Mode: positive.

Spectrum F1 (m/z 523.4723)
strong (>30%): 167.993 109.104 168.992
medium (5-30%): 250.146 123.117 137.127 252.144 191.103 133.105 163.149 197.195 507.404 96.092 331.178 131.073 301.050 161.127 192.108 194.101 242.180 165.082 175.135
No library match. Formula: undetermined. Small ions: 163.149 C12H19+, 123.117 C9H15+. RT = 8.9 min

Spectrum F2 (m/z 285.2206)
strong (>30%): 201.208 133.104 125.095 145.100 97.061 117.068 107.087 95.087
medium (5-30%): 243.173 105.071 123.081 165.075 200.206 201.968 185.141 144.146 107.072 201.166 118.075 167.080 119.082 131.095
Ion formula probably C20H29O+. Some main peaks are unassigned, so the spectrum may be mixed. RT = 7.2 min

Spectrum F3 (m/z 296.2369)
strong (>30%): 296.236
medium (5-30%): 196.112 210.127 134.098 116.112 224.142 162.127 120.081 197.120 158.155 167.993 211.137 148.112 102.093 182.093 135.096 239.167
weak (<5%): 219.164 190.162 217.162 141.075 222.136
Ion C21H30N+, likely [M+H]+ of C21H29N; structure open. RT = 8.0 min

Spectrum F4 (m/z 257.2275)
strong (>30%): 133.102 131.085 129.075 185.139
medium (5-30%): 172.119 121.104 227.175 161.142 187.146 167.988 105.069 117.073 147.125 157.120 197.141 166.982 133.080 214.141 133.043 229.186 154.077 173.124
Ion formula C19H29+; adduct and structure open. This scan alone may not settle the call. Some main peaks are unassigned, so the spectrum may be mixed. RT = 6.9 min

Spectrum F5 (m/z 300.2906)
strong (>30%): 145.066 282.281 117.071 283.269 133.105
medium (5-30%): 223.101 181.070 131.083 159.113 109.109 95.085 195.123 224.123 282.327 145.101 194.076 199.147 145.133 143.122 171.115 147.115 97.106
Ion formula probably C18H38NO2+. Some main peaks are unassigned, so the spectrum may be mixed. RT = 6.9 min

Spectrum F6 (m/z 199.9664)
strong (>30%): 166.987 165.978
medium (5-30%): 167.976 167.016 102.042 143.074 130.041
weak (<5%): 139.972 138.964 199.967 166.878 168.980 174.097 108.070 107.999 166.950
Ion formula C7H6NS3+; adduct and structure open. This scan alone may not settle the call. RT = 8.1 min

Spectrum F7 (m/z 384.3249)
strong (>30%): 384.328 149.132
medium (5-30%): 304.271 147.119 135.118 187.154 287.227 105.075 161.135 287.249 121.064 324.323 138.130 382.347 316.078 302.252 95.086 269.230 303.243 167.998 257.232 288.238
Ion formula probably C26H42NO+. This scan alone may not settle the call. RT = 8.0 min

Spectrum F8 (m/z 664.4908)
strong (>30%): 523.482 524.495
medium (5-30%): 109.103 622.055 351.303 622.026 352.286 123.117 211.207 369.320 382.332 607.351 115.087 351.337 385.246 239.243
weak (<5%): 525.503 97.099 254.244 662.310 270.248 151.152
Ion formula probably C35H71NO8P+. RT = 7.6 min

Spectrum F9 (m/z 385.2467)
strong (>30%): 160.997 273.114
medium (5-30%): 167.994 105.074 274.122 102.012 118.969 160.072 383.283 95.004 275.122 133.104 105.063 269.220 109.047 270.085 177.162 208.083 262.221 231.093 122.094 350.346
Ion formula probably C19H37N4S2+. This scan alone may not settle the call. Some main peaks are unassigned, so the spectrum may be mixed. RT = 8.6 min

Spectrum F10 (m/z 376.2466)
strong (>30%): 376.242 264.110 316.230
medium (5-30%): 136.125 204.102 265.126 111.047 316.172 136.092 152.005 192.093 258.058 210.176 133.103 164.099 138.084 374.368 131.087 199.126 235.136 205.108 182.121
Ion formula probably C20H35NNaO4+. This scan alone may not settle the call. RT = 6.9 min

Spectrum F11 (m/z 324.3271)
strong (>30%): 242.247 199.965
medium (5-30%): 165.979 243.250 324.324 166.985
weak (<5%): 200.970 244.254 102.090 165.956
Ion C21H42NO+, likely [M+H]+ of C21H41NO; structure open. Some main peaks are unassigned, so the spectrum may be mixed. RT = 8.0 min

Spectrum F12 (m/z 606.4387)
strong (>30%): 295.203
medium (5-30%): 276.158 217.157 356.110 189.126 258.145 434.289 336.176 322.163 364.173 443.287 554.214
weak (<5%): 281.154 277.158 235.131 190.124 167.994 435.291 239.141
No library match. Ranked ion formulas (unconfirmed): C35H60NO7+ (score 0.15, explains 80%). RT = 8.5 min

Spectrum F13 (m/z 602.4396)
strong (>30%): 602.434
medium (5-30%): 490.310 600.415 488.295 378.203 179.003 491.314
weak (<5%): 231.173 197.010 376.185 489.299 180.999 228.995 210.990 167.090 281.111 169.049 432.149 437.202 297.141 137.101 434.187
Ion formula probably C34H61NNaO6+. This scan alone may not settle the call. (p = 0.77). RT = 8.9 min.
Peak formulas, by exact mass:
167.090 = C6H15O5+
169.049 = C8H9O4+
197.010 = C8H5O6+
488.295 = C26H43NNaO6+
490.310 = C26H45NNaO6+
602.434 = C34H61NNaO6+ (precursor)

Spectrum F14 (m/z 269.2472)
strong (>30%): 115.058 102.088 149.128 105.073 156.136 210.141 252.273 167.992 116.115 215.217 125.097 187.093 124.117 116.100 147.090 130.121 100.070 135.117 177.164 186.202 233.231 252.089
Ion formula probably C17H33O2+. Some main peaks are unassigned, so the spectrum may be mixed. RT = 7.5 min

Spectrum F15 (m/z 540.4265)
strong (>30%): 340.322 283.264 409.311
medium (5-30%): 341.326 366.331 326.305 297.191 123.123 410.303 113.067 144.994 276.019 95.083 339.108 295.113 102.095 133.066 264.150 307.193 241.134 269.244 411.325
Ion formula probably C31H58NO6+. (p = 0.61). RT = 6.9 min.
Peak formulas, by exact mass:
133.066 = C9H9O+
283.264 = C18H35O2+
326.305 = C20H40NO2+
340.322 = C21H42NO2+
409.311 = C28H41O2+
411.325 = C28H43O2+

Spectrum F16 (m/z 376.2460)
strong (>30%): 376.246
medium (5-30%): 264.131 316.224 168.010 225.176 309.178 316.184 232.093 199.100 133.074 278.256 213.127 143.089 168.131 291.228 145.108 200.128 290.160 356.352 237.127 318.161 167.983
Ion formula probably C20H35NNaO4+. This scan alone may not settle the call. RT = 6.9 min

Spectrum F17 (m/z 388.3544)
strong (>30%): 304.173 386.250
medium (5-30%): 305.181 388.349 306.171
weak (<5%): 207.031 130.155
Ion formula probably C26H46NO+. This scan alone may not settle the call. Some main peaks are unassigned, so the spectrum may be mixed. RT = 8.8 min

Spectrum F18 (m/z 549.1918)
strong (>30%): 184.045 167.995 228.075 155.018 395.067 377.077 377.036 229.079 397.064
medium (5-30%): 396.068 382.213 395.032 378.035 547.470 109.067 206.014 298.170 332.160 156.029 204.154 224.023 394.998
Ion C27H37N2O4S3+, likely [M+H]+ of C27H36N2O4S3; structure open. This scan alone may not settle the call. (p = 0.74). RT = 7.7 min.
Peak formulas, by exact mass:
156.029 = C6H6NO4+
184.045 = C5H14NO2S2+
377.036 = C18H17O3S3+

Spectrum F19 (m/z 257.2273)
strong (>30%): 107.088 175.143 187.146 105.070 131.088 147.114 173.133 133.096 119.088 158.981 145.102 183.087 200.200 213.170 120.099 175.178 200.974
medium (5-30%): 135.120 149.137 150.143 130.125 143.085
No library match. Formula: undetermined. Small ions: 173.133 C13H17+, 145.102 C11H13+, 105.070 C8H9+. RT = 7.1 min

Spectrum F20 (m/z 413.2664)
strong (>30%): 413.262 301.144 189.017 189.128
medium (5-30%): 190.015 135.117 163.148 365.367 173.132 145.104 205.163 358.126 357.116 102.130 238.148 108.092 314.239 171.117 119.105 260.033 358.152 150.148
Ion formula C24H38NaO4+; adduct and structure open. This scan alone may not settle the call. Some main peaks are unassigned, so the spectrum may be mixed. RT = 8.5 min

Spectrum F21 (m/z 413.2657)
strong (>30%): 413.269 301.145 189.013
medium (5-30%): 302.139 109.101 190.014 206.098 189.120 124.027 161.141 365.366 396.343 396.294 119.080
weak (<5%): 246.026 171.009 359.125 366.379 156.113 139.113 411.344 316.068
Ion formula C24H38NaO4+; adduct and structure open. Some main peaks are unassigned, so the spectrum may be mixed. RT = 8.4 min

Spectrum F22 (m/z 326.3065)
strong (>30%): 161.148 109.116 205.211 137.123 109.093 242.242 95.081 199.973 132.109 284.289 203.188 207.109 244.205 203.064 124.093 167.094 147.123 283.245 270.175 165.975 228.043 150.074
Ion formula C20H40NO2+; adduct and structure open. This scan alone may not settle the call. RT = 7.8 min

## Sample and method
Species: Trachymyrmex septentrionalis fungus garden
MS platform: maXis
Preparation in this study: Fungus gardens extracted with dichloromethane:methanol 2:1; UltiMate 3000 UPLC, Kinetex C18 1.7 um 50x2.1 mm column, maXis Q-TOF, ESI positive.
Extract: dichloromethane-methanol 2:1
Material: fungus garden
Latitude and longitude as deposited: 33.01 N, 81.90 W
Method: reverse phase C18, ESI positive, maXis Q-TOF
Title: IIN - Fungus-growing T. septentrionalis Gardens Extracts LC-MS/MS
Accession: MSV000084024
